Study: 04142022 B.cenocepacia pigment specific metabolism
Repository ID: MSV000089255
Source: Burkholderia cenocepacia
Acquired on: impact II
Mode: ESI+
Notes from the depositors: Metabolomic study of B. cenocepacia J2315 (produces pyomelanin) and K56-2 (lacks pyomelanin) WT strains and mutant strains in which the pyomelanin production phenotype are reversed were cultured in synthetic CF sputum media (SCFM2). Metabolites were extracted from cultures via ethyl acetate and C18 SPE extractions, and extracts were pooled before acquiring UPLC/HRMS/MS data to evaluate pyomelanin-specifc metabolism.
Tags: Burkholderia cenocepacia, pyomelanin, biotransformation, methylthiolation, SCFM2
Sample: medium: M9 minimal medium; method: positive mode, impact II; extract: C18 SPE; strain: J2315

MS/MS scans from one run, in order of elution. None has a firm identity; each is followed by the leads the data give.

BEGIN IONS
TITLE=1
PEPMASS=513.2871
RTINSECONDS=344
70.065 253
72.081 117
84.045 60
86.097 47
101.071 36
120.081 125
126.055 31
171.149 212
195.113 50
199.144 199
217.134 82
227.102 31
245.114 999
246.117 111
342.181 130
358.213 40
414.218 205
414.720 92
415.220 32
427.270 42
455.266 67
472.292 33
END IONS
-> By mass alone: 171.149 C9H19N2O+, 120.081 C8H10N+, 70.065 C4H8N+.

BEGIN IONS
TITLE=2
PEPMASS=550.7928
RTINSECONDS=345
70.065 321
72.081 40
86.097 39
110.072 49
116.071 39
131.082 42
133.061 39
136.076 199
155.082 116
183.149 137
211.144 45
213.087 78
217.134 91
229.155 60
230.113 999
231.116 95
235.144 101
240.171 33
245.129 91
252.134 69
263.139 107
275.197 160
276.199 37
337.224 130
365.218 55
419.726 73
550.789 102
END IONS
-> By mass alone: 155.082 C7H11N2O2+, 136.076 C8H10NO+, 70.065 C4H8N+.

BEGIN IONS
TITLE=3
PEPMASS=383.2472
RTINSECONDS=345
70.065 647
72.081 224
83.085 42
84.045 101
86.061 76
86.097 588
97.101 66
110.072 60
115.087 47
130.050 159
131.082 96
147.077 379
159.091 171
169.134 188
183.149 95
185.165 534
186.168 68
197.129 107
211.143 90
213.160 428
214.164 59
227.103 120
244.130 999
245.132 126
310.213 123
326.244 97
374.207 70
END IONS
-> By mass alone: 147.077 C5H11N2O3+, 86.097 C5H12N+, 70.065 C4H8N+.

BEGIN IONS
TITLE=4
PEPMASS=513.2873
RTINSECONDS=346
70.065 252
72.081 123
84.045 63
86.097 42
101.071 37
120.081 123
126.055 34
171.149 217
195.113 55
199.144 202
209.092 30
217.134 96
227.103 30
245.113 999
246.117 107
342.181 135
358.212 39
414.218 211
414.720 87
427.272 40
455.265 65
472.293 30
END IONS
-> By mass alone: 120.081 C8H10N+, 72.081 C4H10N+, 70.065 C4H8N+.

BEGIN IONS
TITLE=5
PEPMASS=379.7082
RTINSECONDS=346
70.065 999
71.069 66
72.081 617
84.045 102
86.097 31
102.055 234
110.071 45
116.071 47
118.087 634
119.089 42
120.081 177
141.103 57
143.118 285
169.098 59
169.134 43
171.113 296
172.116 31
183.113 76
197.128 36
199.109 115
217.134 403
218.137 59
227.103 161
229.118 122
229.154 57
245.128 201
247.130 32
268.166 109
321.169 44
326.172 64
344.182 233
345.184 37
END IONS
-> By mass alone: 118.087 C5H12NO2+, 72.081 C4H10N+, 70.065 C4H8N+.

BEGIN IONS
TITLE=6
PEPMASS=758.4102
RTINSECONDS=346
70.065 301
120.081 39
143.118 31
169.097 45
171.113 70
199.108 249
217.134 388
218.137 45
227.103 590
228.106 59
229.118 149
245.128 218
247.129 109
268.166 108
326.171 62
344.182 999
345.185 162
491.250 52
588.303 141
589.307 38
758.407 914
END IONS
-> Likely formula C37H55N7O10 ([M+H]+, ion C37H56N7O10+). Class: Carboxylic acids and derivatives.
Possible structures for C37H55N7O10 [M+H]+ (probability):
- CC(NC(=O)C(N)C(C)C)C(=O)N1CCCC1C(=O)NC(Cc1ccccc1)C(=O)N1CCCC1C(=O)NC(CCC(=O)O)C(=O)NC(C(=O)O)C(C)C (in silico) 0.22
- something else 0.78

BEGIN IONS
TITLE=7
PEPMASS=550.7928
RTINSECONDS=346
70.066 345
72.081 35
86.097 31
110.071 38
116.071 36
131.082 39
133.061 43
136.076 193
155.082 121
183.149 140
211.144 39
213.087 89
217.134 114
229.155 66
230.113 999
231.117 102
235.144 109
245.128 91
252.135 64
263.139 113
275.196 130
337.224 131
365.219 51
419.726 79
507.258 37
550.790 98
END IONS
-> By mass alone: 155.082 C7H11N2O2+, 136.076 C8H10NO+, 70.066 C4H8N+.

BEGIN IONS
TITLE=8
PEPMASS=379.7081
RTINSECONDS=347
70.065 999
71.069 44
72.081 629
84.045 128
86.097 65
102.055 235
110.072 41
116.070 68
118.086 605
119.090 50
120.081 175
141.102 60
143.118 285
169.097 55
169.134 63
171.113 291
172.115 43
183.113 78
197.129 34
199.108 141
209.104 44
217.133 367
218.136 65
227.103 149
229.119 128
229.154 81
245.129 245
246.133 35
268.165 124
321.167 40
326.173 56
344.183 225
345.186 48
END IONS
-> By mass alone: 118.086 C5H12NO2+, 72.081 C4H10N+, 70.065 C4H8N+.

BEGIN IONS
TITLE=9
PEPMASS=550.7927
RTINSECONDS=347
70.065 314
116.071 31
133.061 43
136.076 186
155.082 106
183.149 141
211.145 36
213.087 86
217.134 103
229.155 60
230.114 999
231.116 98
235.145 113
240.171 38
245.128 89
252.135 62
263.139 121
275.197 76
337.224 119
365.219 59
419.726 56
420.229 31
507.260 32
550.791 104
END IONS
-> By mass alone: 155.082 C7H11N2O2+, 136.076 C8H10NO+, 70.065 C4H8N+.

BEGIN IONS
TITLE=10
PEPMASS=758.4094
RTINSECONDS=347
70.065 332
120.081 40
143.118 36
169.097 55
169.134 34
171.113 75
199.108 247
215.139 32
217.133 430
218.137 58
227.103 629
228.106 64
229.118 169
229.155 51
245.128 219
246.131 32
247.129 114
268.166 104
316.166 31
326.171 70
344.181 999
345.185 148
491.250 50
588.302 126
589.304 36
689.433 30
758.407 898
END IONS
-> Likely formula C37H55N7O10 ([M+H]+, ion C37H56N7O10+). Class: Carboxylic acids and derivatives.
Possible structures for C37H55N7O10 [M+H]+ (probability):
- CC(NC(=O)C(N)C(C)C)C(=O)N1CCCC1C(=O)NC(Cc1ccccc1)C(=O)N1CCCC1C(=O)NC(CCC(=O)O)C(=O)NC(C(=O)O)C(C)C (in silico) 0.22
- something else 0.78

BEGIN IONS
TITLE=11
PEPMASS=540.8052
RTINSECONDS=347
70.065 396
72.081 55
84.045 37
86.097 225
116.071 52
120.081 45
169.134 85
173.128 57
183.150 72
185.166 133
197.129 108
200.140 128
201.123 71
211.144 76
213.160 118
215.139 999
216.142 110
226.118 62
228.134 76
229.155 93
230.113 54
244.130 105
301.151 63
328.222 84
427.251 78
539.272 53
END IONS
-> By mass alone: 169.134 C9H17N2O+, 86.097 C5H12N+, 70.065 C4H8N+.

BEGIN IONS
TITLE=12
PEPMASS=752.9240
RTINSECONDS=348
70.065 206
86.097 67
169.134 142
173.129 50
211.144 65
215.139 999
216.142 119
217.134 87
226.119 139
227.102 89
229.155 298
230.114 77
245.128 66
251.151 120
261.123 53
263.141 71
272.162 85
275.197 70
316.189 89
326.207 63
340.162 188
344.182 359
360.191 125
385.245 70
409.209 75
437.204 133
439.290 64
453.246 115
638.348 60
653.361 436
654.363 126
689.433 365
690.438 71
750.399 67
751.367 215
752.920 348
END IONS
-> By mass alone: 169.134 C9H17N2O+, 86.097 C5H12N+, 70.065 C4H8N+.

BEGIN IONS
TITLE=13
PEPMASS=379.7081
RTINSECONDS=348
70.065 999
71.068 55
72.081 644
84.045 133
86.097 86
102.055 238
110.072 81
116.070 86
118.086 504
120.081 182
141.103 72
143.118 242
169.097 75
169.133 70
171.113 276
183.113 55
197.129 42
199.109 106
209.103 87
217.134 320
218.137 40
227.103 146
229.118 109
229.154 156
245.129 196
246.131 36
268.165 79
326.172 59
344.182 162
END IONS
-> By mass alone: 118.086 C5H12NO2+, 72.081 C4H10N+, 70.065 C4H8N+.

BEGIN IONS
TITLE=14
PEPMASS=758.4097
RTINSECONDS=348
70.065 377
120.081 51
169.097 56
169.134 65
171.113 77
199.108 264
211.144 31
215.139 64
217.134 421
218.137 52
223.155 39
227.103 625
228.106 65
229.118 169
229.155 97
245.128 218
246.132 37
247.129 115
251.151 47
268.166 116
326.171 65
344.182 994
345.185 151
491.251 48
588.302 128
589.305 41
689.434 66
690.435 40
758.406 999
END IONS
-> Likely formula C37H55N7O10 ([M+H]+, ion C37H56N7O10+). Class: Carboxylic acids and derivatives.
Possible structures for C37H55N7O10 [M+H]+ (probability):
- CC(NC(=O)C(N)C(C)C)C(=O)N1CCCC1C(=O)NC(Cc1ccccc1)C(=O)N1CCCC1C(=O)NC(CCC(=O)O)C(=O)NC(C(=O)O)C(C)C (in silico) 0.22
- something else 0.78

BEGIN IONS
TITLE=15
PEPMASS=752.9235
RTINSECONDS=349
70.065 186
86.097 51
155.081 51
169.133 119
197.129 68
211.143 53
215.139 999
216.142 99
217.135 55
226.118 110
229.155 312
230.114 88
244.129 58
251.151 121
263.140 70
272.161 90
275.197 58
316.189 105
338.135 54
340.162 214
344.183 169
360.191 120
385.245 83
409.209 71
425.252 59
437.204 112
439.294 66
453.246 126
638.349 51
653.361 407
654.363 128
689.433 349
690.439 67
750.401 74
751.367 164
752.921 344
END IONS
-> By mass alone: 86.097 C5H12N+, 70.065 C4H8N+.

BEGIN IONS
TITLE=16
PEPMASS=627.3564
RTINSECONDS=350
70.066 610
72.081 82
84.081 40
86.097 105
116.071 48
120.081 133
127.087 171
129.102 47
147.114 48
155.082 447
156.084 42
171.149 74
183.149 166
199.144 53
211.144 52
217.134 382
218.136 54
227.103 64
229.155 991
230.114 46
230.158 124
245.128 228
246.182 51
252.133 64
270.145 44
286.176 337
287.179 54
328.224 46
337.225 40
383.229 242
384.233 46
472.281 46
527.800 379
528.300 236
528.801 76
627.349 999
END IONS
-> By mass alone: 155.082 C7H11N2O2+, 127.087 C6H11N2O+, 70.066 C4H8N+.
